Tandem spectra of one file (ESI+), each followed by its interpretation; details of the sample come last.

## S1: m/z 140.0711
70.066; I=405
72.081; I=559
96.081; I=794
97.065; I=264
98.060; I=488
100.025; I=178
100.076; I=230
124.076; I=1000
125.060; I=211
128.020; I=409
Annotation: The ion is C7H10NO2+. Eluted at 6.0 min.
Fragment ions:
  m/z 70.066 C4H8N+ (C3H2O2 lost)
  m/z 96.081 C6H10N+ (CO2 lost)
  m/z 97.065 C6H9O+ (HNCO lost)
  m/z 98.060 C5H8NO+ (C2H2O lost)

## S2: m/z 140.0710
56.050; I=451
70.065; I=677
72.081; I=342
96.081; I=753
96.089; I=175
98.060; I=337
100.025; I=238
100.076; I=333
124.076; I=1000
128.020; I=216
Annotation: The ion is C7H10NO2+. Eluted at 7.2 min.
Fragment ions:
  m/z 56.050 C3H6N+ (C4H4O2 lost)
  m/z 70.065 C4H8N+ (C3H2O2 lost)
  m/z 96.081 C6H10N+ (CO2 lost)
  m/z 98.060 C5H8NO+ (C2H2O lost)

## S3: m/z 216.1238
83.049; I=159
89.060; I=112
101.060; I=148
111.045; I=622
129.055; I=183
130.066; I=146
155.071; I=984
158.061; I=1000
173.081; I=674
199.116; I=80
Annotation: C10H18NO4+; most likely C10H14O4 as [M+NH4]+. No structure assigned. Eluted at 9.1 min.
Fragment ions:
  m/z 83.049 C5H7O+ (C5H11NO3 lost)
  m/z 89.060 C4H9O2+ (C6H9NO2 lost)
  m/z 101.060 C5H9O2+ (C5H9NO2 lost)
  m/z 111.045 C6H7O2+ (C4H11NO2 lost)
  m/z 129.055 C6H9O3+ (C4H9NO lost)
  m/z 155.071 C8H11O3+ (C2H7NO lost)
  m/z 173.081 C8H13O4+ (C2H5N lost)
Candidates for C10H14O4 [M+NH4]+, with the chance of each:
  bis(ethenyl) hexanedioate, C=COC(=O)CCCCC(=O)OC=C 0.16
  not listed 0.84

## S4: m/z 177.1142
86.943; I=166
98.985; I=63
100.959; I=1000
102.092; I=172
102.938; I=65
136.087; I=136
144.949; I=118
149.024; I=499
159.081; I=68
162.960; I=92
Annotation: Tentative composition C9H13N4+. Some main peaks are unassigned, so the spectrum may be mixed. Eluted at 6.9 min.

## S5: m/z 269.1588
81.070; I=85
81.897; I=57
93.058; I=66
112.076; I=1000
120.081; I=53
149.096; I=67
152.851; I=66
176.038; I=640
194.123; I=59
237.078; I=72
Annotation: By mass alone: 149.096 C10H13O+, 112.076 C6H10NO+, 81.070 C6H9+. No confident formula. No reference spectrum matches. Eluted at 8.1 min.

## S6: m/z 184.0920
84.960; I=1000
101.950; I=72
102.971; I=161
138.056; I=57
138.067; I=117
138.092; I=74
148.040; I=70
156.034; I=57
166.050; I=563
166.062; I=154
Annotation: No confident formula. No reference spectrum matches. Eluted at 3.4 min.

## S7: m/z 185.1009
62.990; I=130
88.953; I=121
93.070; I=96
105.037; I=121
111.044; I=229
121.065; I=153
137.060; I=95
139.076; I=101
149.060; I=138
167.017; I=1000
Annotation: By mass alone: 93.070 C7H9+. No confident formula. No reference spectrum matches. Eluted at 6.5 min.

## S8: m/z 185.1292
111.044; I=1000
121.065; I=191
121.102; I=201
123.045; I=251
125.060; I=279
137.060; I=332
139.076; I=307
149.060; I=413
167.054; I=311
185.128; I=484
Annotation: Tentative composition C9H17N2O2+. Eluted at 7.7 min.
Fragment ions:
  m/z 111.044 C6H7O2+ (C3H10N2 lost)
  m/z 121.065 C8H9O+ (CH8N2O lost)
  m/z 125.060 C7H9O2+ (C2H8N2 lost)
  m/z 139.076 C8H11O2+ (CH6N2 lost)
  m/z 185.128 C9H17N2O2+ precursor

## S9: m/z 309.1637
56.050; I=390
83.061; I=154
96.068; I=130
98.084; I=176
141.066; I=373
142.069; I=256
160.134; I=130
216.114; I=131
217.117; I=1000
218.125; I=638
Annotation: By mass alone: 141.066 C6H9N2O2+, 83.061 C4H7N2+, 56.050 C3H6N+. No confident formula. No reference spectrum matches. Eluted at 7.9 min.

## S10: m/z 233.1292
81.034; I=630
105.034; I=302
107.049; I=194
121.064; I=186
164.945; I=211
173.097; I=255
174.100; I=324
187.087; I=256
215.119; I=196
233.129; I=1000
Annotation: Tentative composition C13H17N2O2+. Eluted at 9.7 min.
Fragment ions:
  m/z 81.034 C5H5O+ (C8H12N2O lost)
  m/z 105.034 C7H5O+ (C6H12N2O lost)
  m/z 107.049 C7H7O+ (C6H10N2O lost)
  m/z 121.064 C8H9O+ (C5H8N2O lost)
  m/z 173.097 C12H13O+ (CH4N2O lost)
  m/z 187.087 C11H11N2O+ (C2H6O lost)
  m/z 215.119 C13H15N2O+ (H2O lost)
  m/z 233.129 C13H17N2O2+ precursor

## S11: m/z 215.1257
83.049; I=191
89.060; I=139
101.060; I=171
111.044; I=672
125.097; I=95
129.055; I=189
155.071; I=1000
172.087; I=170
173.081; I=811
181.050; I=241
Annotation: By mass alone: 155.071 C8H11O3+, 89.060 C4H9O2+. No confident formula. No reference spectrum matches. Eluted at 8.4 min.

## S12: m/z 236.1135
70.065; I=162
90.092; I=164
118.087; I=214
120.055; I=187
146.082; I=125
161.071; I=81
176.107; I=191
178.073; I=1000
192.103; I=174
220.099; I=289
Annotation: By mass alone: 161.071 C9H9N2O+, 146.082 C6H12NO3+, 118.087 C5H12NO2+, 90.092 C4H12NO+, 70.065 C4H8N+. No confident formula. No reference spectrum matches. Eluted at 7.5 min.

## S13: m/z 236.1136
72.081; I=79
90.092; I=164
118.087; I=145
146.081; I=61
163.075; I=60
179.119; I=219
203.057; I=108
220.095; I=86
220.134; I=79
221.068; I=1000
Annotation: By mass alone: 118.087 C5H12NO2+, 90.092 C4H12NO+, 72.081 C4H10N+. No confident formula. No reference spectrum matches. Eluted at 9.2 min.

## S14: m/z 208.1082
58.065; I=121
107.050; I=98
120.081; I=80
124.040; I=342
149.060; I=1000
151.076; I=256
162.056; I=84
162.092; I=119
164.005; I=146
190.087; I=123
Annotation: By mass alone: 151.076 C9H11O2+, 124.040 C6H6NO2+, 120.081 C8H10N+, 107.050 C7H7O+, 58.065 C3H8N+. Formula candidates: C10H14N3O2+, score 0.45. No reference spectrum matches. Eluted at 5.7 min.

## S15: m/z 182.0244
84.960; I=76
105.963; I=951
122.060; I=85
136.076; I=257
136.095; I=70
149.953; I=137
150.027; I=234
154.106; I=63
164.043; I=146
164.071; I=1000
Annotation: No confident formula. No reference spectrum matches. Eluted at 7.7 min.

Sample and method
Mass spectrometer: Q Exactive
Preparation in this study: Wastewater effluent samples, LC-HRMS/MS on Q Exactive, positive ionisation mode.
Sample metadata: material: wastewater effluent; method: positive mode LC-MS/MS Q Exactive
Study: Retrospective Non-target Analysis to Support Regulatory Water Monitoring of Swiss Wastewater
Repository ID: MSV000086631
